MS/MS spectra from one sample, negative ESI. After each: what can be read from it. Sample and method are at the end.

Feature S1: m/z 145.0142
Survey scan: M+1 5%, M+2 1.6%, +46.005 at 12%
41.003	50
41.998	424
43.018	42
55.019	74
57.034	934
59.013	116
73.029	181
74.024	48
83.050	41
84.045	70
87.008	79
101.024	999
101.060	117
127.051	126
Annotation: [M-H]- of C5H6O5; best candidate, uncertain: Alpha-ketoglutaric acid, O=C(O)CCC(=O)C(=O)O. Retention time: 8.3 min. Energy setting: 35.
Chance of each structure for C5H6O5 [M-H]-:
Alpha-ketoglutaric acid, O=C(O)CCC(=O)C(=O)O 0.64
3-hydroxypent-2-enedioic acid, O=C(O)C=C(O)CC(=O)O 0.14
none of these 0.22
Annotated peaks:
m/z 41.003 C2HO-
m/z 43.018 C2H3O-
m/z 55.019 C3H3O-
m/z 57.034 C3H5O-
m/z 59.013 C2H3O2-
m/z 73.029 C3H5O2-
m/z 87.008 C3H3O3-
m/z 101.024 C4H5O3-

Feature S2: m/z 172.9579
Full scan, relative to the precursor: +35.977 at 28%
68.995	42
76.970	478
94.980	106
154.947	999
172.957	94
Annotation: Reads as inorganic or metal-containing ion. Retention time: 8.3 min. Energy setting: 35.

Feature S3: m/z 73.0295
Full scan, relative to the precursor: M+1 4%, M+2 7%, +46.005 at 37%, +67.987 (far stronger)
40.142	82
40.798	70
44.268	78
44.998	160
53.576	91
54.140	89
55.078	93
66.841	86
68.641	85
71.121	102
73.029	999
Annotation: Composition C3H5O2-; not identified further. This scan alone may not settle the call. Retention time: 8.3 min. Energy setting: 35.

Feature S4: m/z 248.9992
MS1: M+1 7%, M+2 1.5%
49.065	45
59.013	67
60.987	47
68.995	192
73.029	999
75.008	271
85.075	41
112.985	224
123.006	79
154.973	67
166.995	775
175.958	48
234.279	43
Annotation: Unassigned. Retention time: 8.3 min. Energy setting: 35.

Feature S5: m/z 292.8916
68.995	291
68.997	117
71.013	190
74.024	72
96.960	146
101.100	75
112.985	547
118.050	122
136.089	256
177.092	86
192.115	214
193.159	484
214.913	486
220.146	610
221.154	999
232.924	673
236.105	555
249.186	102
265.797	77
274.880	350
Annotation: Losses from the precursor: H2O to 274.880. Fragments with one fitting formula: 74.024 C2H4NO2-, 71.013 C3H3O2-. The spectrum may be mixed. Retention time: 8.4 min. Energy setting: 35.

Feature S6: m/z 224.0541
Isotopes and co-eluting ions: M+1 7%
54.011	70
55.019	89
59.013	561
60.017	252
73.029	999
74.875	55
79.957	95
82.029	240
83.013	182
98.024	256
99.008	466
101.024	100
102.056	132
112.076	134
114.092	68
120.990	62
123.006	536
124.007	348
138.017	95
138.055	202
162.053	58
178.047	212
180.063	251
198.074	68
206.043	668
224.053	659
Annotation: Losses from the precursor: H2O to 206.043, CO2 to 180.063, CH2O2 to 178.047. Fragments with one fitting formula: 138.055 C7H8NO2-, 112.076 C6H10NO-, 102.056 C4H8NO2-, 101.024 C4H5O3-, 99.008 C4H3O3-, 98.024 C4H4NO2-, 83.013 C4H3O2-, 82.029 C4H4NO-, 73.029 C3H5O2-, 59.013 C2H3O2-, 55.019 C3H3O-. Retention time: 8.4 min. Energy setting: 35.

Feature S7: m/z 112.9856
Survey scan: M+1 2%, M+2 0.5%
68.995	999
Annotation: [M-H]- of C2HF3O2; a weak lead is Trifluoroacetic acid, O=C(O)C(F)(F)F or something close to it. Class: Carboxylic acids and derivatives. Retention time: 8.4 min. Energy setting: 35.
Chance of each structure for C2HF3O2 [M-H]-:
Trifluoroacetic acid, O=C(O)C(F)(F)F 0.49
none of these 0.51
Annotated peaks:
m/z 68.995 CF3-

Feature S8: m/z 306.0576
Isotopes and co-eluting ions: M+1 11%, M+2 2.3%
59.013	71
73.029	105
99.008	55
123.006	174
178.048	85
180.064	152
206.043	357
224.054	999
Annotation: Fragments with one fitting formula: 99.008 C4H3O3-, 73.029 C3H5O2-, 59.013 C2H3O2-. Retention time: 8.4 min. Energy setting: 35.

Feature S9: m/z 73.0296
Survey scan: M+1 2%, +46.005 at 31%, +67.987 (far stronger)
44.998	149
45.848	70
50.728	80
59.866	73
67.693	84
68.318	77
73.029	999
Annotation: Composition C3H5O2-; not identified further. This scan alone may not settle the call. Retention time: 8.4 min. Energy setting: 35.

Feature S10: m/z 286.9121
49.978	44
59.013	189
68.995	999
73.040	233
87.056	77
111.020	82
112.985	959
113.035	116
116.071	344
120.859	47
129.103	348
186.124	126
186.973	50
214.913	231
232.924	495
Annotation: Reads as inorganic or metal-containing ion. This scan alone may not settle the call. Retention time: 8.4 min. Energy setting: 35.

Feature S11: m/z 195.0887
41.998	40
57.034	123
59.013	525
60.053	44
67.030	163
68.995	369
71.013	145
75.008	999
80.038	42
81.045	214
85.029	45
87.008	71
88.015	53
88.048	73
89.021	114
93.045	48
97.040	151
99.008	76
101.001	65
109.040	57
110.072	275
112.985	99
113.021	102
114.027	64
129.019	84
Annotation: Fragments with one fitting formula: 110.072 C5H8N3-, 109.040 C5H5N2O-, 97.040 C4H5N2O-, 81.045 C4H5N2-, 75.008 C2H3O3-, 67.030 C3H3N2-, 59.013 C2H3O2-, 57.034 C3H5O-. The spectrum may be mixed. Retention time: 8.5 min. Energy setting: 35.

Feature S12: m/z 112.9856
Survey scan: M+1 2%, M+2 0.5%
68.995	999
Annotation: [M-H]- of C2HF3O2; a weak lead is Trifluoroacetic acid, O=C(O)C(F)(F)F or something close to it. Class: Carboxylic acids and derivatives. Retention time: 8.5 min. Energy setting: 35.
Chance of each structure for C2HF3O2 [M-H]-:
Trifluoroacetic acid, O=C(O)C(F)(F)F 0.49
none of these 0.51
Annotated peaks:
m/z 68.995 CF3-

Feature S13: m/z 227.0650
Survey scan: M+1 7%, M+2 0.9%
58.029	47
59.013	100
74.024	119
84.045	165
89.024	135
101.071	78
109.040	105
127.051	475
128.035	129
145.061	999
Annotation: Fragments with one fitting formula: 145.061 C5H9N2O3-, 128.035 C5H6NO3-, 127.051 C5H7N2O2-, 109.040 C5H5N2O-, 101.071 C4H9N2O-, 89.024 C3H5O3-, 84.045 C4H6NO-, 74.024 C2H4NO2-, 59.013 C2H3O2-. Retention time: 8.5 min. Energy setting: 35.

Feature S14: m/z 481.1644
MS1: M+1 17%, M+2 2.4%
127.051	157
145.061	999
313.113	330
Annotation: Likely magnesium adduct ion: MgC15H29N4O12-. Retention time: 8.5 min. Energy setting: 35.

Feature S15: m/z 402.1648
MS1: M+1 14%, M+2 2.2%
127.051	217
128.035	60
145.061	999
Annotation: Fragments with one fitting formula: 145.061 C5H9N2O3-, 128.035 C5H6NO3-, 127.051 C5H7N2O2-. Retention time: 8.5 min. Energy setting: 35.

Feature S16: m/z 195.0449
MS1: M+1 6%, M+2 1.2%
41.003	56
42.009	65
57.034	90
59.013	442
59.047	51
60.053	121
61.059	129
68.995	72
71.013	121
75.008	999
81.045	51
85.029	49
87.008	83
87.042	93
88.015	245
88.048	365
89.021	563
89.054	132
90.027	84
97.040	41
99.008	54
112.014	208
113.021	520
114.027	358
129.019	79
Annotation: Fragments with one fitting formula: 87.008 C3H3O3-, 81.045 C4H5N2-, 75.008 C2H3O3-, 71.013 C3H3O2-, 59.013 C2H3O2-, 57.034 C3H5O-, 41.003 C2HO-. Retention time: 8.5 min. Energy setting: 35.

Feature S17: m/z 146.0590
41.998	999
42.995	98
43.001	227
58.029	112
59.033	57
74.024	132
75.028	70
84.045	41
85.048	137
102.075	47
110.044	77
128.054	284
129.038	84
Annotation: Fragments with one fitting formula: 58.029 C2H4NO-. The spectrum may be mixed. Retention time: 8.5 min. Energy setting: 35.

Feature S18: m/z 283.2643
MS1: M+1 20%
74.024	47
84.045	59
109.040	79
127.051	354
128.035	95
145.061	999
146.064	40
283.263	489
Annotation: Ion C18H35O2-, likely [M-H]- of C18H36O2; structure open. Much of the strong signal is not assigned to this ion. Retention time: 8.5 min. Energy setting: 35.

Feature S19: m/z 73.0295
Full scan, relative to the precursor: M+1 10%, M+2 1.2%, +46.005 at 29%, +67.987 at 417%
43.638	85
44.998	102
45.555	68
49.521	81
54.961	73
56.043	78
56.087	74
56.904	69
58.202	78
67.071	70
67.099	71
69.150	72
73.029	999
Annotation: Ion formula probably C3H5O2-. Possibly formed in the source. Retention time: 8.5 min. Energy setting: 35.

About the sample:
Organism or sample type: Homo sapiens
Mass spectrometer: Thermo Orbitrap Fusion Lumos Tribrid
Study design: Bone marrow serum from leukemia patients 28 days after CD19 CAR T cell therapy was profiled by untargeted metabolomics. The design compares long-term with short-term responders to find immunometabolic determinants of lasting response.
This injection: clinical group: leukemia, short-term responder to CD19 CAR T therapy; time: day 28 after CAR T infusion; treatment: CD19 CAR T cell therapy; method: HILIC negative; material: bone marrow serum
Title: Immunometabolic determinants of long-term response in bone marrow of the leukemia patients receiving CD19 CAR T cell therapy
